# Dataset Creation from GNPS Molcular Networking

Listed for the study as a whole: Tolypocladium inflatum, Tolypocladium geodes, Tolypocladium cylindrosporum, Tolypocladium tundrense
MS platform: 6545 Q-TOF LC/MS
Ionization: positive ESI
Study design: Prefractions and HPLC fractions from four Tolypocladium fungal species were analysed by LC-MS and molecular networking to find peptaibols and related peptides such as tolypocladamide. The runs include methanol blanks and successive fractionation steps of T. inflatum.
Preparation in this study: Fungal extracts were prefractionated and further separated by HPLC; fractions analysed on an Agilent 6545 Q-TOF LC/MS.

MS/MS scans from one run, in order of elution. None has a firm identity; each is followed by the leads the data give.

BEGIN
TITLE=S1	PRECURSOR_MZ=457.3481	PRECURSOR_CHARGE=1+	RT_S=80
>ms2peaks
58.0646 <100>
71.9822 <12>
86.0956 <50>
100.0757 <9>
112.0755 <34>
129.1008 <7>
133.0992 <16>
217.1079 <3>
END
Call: Fragments with one fitting formula: 86.0956 C5H12N+, 58.0646 C3H8N+.

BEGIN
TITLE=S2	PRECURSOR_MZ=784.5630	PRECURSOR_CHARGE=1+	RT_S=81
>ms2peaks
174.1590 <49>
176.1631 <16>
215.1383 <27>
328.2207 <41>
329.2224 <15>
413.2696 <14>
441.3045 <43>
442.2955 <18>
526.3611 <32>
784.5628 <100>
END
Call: Fragments with one fitting formula: 174.1590 C8H20N3O+.

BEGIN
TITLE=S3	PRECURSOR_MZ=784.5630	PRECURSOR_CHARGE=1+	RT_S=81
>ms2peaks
58.0646 <46> <C3H8N+>
86.0959 <18> <C5H12N+>
102.0911 <9> <C5H12NO+>
112.0763 <9> <C6H10NO+>
187.1435 <35> <C9H19N2O2+>
215.0656 <9> <C8H11N2O5+>
215.1378 <100> <C10H19N2O3+>
216.1399 <32>
328.2225 <41>
396.2812 <9>
END
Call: Tentative composition C38H74N9O8+. (p = 0.53)

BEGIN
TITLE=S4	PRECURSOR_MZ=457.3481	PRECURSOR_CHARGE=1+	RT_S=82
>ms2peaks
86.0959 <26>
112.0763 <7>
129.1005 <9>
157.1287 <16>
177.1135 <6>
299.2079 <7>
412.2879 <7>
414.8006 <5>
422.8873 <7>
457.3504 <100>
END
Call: Fragments with one fitting formula: 112.0763 C6H10NO+, 86.0959 C5H12N+.

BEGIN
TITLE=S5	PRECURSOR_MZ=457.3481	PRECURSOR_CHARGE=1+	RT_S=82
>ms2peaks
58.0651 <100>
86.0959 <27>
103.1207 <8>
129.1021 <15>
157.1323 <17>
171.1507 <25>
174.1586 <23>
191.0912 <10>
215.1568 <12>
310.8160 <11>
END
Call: Fragments with one fitting formula: 86.0959 C5H12N+, 58.0651 C3H8N+.

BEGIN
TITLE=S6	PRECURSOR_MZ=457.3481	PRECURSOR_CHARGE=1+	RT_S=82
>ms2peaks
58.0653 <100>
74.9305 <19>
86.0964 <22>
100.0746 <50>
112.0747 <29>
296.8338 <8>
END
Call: Fragments with one fitting formula: 86.0964 C5H12N+, 58.0653 C3H8N+.

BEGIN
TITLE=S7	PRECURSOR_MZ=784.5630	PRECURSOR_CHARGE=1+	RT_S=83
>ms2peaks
86.0956 <47> <C5H12N+>
129.1013 <17> <C6H13N2O+>
171.1488 <19> <C9H19N2O+>
187.1428 <29>
199.1442 <18> <C10H19N2O2+>
215.1396 <100> <C10H19N2O3+>
216.1414 <36>
259.2085 <19>
328.2213 <67>
441.3051 <18>
END
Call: Tentative composition C38H74N9O8+. (p = 0.53)

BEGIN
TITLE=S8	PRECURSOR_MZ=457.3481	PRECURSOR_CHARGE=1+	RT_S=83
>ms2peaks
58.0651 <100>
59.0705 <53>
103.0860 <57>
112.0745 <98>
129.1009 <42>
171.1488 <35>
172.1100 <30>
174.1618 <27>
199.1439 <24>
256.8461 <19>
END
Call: Fragments with one fitting formula: 103.0860 C4H11N2O+, 58.0651 C3H8N+.

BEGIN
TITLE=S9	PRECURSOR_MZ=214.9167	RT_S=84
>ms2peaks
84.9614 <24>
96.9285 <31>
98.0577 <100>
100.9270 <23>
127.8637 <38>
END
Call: Likely inorganic or metal-containing ion. (p = 0.65)

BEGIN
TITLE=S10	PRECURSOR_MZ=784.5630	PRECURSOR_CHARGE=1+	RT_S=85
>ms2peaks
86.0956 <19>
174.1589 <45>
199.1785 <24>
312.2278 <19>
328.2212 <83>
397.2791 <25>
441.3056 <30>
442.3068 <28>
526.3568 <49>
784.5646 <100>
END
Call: Fragments with one fitting formula: 174.1589 C8H20N3O+, 86.0956 C5H12N+.

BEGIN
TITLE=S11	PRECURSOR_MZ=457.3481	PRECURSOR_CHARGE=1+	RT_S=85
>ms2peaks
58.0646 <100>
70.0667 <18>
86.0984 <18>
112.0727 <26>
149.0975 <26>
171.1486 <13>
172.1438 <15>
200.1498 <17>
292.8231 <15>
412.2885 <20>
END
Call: Neutral losses: C2H7N to 412.2885. Fragments with one fitting formula: 172.1438 C8H18N3O+, 58.0646 C3H8N+.

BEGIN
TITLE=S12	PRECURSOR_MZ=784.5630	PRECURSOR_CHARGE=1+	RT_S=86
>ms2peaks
58.0648 <46> <C3H8N+>
60.0446 <11> <C2H6NO+>
86.0954 <38> <C5H12N+>
171.1092 <14>
187.1442 <51> <C9H19N2O2+>
199.1433 <25> <C10H19N2O2+>
215.1378 <100> <C10H19N2O3+>
328.2205 <31>
329.2236 <32>
395.2659 <14>
END
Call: Tentative composition C38H74N9O8+. (p = 0.53)

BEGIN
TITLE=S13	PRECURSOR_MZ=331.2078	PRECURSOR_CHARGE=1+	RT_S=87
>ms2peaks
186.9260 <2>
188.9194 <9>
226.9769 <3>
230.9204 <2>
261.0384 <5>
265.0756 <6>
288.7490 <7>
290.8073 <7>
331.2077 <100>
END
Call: The ion is C15H32NaO6+. Another ion of the same compound would help confirm this.

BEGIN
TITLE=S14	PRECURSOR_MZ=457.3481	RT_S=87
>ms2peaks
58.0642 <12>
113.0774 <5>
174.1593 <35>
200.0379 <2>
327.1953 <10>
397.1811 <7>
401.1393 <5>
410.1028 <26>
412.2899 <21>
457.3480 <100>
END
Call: Neutral losses: C2H7N to 412.2899. Fragments with one fitting formula: 174.1593 C8H20N3O+, 58.0642 C3H8N+.

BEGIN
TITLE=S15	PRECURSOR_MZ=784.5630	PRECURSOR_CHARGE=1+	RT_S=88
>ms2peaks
86.0956 <29> <C5H12N+>
102.0911 <22> <C5H12NO+>
112.0771 <27>
113.0764 <12>
187.1428 <40>
188.1451 <21>
199.1796 <14> <C11H23N2O+>
215.1384 <100> <C10H19N2O3+>
216.1418 <13>
328.2245 <37>
END
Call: Tentative composition C38H74N9O8+. (p = 0.53)

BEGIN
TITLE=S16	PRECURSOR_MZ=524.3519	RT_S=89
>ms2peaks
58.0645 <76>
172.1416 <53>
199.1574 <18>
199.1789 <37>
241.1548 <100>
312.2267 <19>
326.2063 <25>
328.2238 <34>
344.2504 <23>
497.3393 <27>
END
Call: Neutral losses: HCN to 497.3393. Fragments with one fitting formula: 58.0645 C3H8N+.

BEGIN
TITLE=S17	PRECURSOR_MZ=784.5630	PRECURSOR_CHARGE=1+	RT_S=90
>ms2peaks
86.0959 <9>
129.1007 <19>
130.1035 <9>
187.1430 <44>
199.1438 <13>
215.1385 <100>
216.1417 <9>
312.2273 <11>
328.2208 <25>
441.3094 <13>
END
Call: Fragments with one fitting formula: 86.0959 C5H12N+.

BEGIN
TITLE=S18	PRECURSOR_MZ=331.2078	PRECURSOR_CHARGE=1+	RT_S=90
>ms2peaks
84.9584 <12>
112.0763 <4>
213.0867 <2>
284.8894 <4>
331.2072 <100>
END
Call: Tentative composition C15H32NaO6+. Another ion of the same compound would help confirm this.

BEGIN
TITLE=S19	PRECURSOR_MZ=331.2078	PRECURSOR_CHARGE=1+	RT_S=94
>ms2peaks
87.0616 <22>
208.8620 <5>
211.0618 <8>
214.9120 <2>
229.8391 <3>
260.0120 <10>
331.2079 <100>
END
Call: Tentative composition C15H32NaO6+. Another ion of the same compound would help confirm this.

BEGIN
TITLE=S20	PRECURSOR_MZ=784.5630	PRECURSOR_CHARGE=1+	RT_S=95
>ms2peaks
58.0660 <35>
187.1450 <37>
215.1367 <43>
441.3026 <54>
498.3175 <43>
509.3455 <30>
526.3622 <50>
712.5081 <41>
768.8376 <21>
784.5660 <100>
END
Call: Fragments with one fitting formula: 58.0660 C3H8N+.

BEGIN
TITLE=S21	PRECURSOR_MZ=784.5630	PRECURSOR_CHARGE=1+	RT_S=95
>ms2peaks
86.0958 <39> <C5H12N+>
115.0878 <14>
174.1580 <41>
187.1424 <90>
199.1421 <13>
215.1383 <85> <C10H19N2O3+>
216.1368 <25>
328.2237 <100>
329.2207 <12>
359.1950 <14>
END
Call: Tentative composition C38H74N9O8+. (p = 0.53)

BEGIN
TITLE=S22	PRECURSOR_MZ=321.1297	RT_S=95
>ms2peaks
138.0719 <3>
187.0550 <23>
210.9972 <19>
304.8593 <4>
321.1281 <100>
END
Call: Tentative composition C15H22NaO6+. This scan alone may not settle the call.

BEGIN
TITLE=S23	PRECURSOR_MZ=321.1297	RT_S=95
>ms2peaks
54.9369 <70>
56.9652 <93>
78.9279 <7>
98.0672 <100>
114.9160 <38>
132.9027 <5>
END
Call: Tentative composition C15H22NaO6+. This scan alone may not settle the call. Some main peaks are unassigned, so the spectrum may be mixed.

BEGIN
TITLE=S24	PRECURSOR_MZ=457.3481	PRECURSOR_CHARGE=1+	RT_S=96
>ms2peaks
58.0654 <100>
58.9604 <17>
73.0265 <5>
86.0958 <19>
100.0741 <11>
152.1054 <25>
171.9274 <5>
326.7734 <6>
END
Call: Fragments with one fitting formula: 86.0958 C5H12N+, 58.0654 C3H8N+.

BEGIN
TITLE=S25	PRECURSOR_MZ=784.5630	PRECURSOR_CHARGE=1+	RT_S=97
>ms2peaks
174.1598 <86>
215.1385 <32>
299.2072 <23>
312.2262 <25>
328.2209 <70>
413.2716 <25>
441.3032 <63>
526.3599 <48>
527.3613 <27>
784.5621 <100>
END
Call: Fragments with one fitting formula: 174.1598 C8H20N3O+.

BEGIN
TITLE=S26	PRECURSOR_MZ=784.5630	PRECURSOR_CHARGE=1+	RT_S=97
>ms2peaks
86.0962 <35> <C5H12N+>
112.0765 <26> <C6H10NO+>
174.1627 <13>
187.1430 <81> <C9H19N2O2+>
200.1510 <15> <C8H18N5O+>
213.1579 <11>
215.1383 <100> <C10H19N2O3+>
328.2208 <43>
344.2572 <11>
368.2535 <11>
END
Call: Tentative composition C38H74N9O8+. (p = 0.53)

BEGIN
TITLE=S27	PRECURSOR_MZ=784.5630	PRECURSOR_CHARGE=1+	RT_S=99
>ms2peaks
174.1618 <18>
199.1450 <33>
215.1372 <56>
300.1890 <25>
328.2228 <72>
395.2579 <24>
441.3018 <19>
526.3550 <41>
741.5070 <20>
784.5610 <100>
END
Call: No annotation.

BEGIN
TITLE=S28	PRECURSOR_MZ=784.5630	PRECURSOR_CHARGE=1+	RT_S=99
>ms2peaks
58.0646 <50> <C3H8N+>
86.0945 <15>
102.0908 <36> <C5H12NO+>
112.0742 <17>
187.1437 <29> <C9H19N2O2+>
215.1372 <100>
216.1402 <15>
282.1765 <20>
328.2238 <57>
329.2255 <29>
END
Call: Tentative composition C38H74N9O8+. (p = 0.53)

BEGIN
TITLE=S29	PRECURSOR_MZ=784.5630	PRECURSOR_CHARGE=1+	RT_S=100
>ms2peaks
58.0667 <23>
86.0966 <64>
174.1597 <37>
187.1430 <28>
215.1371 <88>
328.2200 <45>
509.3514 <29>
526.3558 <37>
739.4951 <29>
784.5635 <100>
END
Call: Fragments with one fitting formula: 174.1597 C8H20N3O+, 86.0966 C5H12N+.

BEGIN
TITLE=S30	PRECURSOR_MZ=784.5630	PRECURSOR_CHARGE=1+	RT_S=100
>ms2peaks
58.0652 <25> <C3H8N+>
59.0676 <15>
102.0911 <15> <C5H12NO+>
171.1089 <16>
187.1434 <39> <C9H19N2O2+>
199.1423 <18>
215.1382 <100> <C10H19N2O3+>
216.1411 <15>
328.2195 <50>
329.2247 <11>
END
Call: Tentative composition C38H74N9O8+. (p = 0.53)

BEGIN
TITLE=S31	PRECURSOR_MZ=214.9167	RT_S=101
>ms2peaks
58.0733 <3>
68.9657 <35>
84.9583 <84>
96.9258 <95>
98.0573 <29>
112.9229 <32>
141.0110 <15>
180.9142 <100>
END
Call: Likely inorganic or metal-containing ion. (p = 0.65)

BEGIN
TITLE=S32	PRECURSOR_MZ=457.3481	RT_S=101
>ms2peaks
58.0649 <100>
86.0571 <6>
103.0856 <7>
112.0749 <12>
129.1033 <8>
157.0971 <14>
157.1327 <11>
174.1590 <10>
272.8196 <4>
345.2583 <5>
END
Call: Fragments with one fitting formula: 174.1590 C8H20N3O+, 103.0856 C4H11N2O+, 58.0649 C3H8N+. Tentative formulas, best first: C22H45N6O4+ 0.11.

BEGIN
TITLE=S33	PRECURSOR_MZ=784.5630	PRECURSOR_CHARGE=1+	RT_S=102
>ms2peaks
73.0386 <8> <C2H5N2O+>
86.0952 <24>
187.1428 <38>
199.1445 <12> <C10H19N2O2+>
215.1381 <100> <C10H19N2O3+>
310.2114 <9>
312.2278 <27> <C16H30N3O3+>
328.2215 <31>
395.2596 <8>
537.3348 <11> <C21H45N8O8+>
END
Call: Tentative composition C38H74N9O8+. (p = 0.53)

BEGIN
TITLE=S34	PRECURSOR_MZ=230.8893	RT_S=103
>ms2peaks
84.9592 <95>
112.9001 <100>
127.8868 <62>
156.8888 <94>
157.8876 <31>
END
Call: Likely inorganic or metal-containing ion. (p = 0.80)
